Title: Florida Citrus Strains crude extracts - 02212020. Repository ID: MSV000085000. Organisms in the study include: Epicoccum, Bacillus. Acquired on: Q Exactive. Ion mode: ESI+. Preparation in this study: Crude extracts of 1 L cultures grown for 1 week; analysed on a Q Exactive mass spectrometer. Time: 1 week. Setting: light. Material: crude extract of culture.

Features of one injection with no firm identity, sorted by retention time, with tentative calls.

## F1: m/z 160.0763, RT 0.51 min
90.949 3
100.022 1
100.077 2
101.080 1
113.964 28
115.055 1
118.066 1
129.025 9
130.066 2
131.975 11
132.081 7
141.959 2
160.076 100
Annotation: Ion formula C10H10NO+; adduct and structure open. This scan alone may not settle the call.

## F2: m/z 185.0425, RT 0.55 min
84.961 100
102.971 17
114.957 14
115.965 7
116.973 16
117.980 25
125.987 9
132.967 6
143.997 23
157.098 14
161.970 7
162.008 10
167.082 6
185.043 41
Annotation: No annotation.

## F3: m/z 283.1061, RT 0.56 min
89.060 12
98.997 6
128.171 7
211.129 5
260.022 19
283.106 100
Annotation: Ion formula probably C14H16N2NaO3+.
